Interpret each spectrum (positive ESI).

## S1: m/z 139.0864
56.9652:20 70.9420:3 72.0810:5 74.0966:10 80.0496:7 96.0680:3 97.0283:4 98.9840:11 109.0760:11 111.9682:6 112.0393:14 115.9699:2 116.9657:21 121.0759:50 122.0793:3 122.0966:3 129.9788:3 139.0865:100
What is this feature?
Likely formula C7H10N2O ([M+H]+, ion C7H11N2O+). tR 0.7 min.

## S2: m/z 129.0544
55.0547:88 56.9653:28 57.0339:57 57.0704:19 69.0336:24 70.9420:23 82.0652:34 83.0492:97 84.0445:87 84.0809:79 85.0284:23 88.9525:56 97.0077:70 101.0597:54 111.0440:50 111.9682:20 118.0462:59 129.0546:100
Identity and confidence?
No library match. No confident formula. Losses from the precursor: H2O to 111.0440, CO to 101.0597, CH2O2 to 83.0492, C2H2O3 to 55.0547. Small ions: 111.0440 C6H7O2+, 101.0597 C5H9O2+, 85.0284 C4H5O2+, 84.0445 C4H6NO+, 83.0492 C5H7O+, 69.0336 C4H5O+, 57.0704 C4H9+, 57.0339 C3H5O+, 55.0547 C4H7+. Possible markers: 84.0445 (glutamate or glutamine fragment). tR 0.8 min.

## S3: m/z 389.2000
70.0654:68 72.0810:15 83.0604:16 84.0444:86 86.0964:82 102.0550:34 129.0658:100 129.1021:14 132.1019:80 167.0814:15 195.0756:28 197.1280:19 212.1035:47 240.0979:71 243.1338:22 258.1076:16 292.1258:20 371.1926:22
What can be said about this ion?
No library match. Formula candidates: C14H30N4NaO7+, score 0.14. Small ions: 167.0814 C8H11N2O2+, 132.1019 C6H14NO2+, 129.1021 C6H13N2O+, 129.0658 C5H9N2O2+, 102.0550 C4H8NO2+, 86.0964 C5H12N+, 84.0444 C4H6NO+, 83.0604 C4H7N2+, 72.0810 C4H10N+, 70.0654 C4H8N+. Possible markers: 86.0964 (leucine or isoleucine immonium), 84.0444 (glutamate or glutamine fragment), 70.0654 (proline immonium). tR 0.8 min.

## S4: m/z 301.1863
70.0654:17[C4H8N+] 75.0555:5[C2H7N2O+] 84.0444:6[C4H6NO+] 84.0808:15[C5H10N+] 87.0553:4[C3H7N2O+] 115.0503:2 116.0706:29[C5H10NO2+] 129.1021:100[C6H13N2O+] 130.1058:3 139.0865:4 141.1021:5[C7H13N2O+] 169.0606:4[C7H9N2O3+] 169.0970:8[C8H13N2O2+] 186.0886:3 186.1237:43[C8H16N3O2+] 244.1291:3 283.1302:3 301.1850:6[C13H25N4O4+ precursor]
Which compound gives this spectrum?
Tentatively Gly-Lys-Pro, NCCCCC(NC(=O)CN)C(=O)N1CCCC1C(=O)O or a related isomer (C13H24N4O4, [M+H]+). Estimated probability 0.59. tR 0.3 min.
Structure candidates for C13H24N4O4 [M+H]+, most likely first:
0.59 Gly-Lys-Pro, NCCCCC(NC(=O)CN)C(=O)N1CCCC1C(=O)O
0.41 other

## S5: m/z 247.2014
70.0654:18[C4H8N+] 72.0810:58[C4H10N+] 84.0445:13[C4H6NO+] 84.0809:40[C5H10N+] 86.0965:100[C5H12N+] 100.0756:12[C5H10NO+] 101.0597:16[C5H9O2+] 104.1069:49[C5H14NO+] 112.0756:11[C6H10NO+] 118.0862:10[C5H12NO2+] 130.0499:10[C5H8NO3+] 130.0862:16[C6H12NO2+] 133.0607:19[C4H9N2O3+] 142.0863:10 148.0603:16 228.1231:18 229.1203:10 230.1384:15
What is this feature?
Ion formula probably C12H27N2O3+. Estimated probability 0.57. tR 0.3 min.

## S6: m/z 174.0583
56.0499:55[C3H6N+] 61.0110:44[C2H5S+] 70.0654:12[C4H8N+] 86.0970:7[C5H12N+ loss of C2O2S] 93.0700:5[C7H9+ loss of H3NO2S] 97.0648:10[C6H9O+ loss of CH3NOS] 98.0601:17[C5H8NO+ loss of C2H4OS] 104.0528:100[C4H10NS+ loss of C3H2O2] 111.0805:10[C7H11O+ loss of HNOS] 122.0193:20[C7H6S+•] 126.9554:9 139.0753:11 144.9659:9 146.0630:9[C6H12NOS+ loss of CO] 148.9772:9 150.0144:34 151.9379:15 157.0863:5
Which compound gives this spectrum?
Tentatively N-acetyl-dl-methionine, CSCCC(NC(C)=O)C(=O)O or a related isomer (C7H13NO3S, [M+H-H2O]+). Estimated probability 0.51. tR 0.9 min.
Structure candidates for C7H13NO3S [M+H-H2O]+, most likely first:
0.45 N-acetyl-dl-methionine, CSCCC(NC(C)=O)C(=O)O
0.55 other

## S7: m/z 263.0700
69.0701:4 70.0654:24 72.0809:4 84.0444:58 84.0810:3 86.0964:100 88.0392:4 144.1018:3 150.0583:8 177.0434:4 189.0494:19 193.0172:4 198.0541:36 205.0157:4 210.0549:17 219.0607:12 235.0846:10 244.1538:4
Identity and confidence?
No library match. No confident formula. Small ions: 86.0964 C5H12N+, 84.0444 C4H6NO+, 70.0654 C4H8N+. Possible markers: 86.0964 (leucine or isoleucine immonium), 84.0444 (glutamate or glutamine fragment), 70.0654 (proline immonium). tR 0.8 min.

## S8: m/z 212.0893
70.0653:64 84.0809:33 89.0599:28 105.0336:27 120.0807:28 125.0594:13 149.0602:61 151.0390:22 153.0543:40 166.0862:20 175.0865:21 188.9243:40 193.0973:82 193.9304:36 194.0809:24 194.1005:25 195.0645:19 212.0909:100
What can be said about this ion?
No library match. No confident formula. Small ions: 89.0599 C4H9O2+, 84.0809 C5H10N+, 70.0653 C4H8N+. Possible markers: 89.0599 (polyethylene glycol unit), 84.0809 (lysine or pipecolate immonium), 70.0653 (proline immonium). tR 0.8 min.

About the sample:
Organism or sample type: Homo sapiens
MS platform: Q Exactive
Preparation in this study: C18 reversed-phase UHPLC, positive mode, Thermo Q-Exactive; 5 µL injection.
Time: 19:00
Method: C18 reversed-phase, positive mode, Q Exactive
Title: SEED - - part 1 Jan 2018
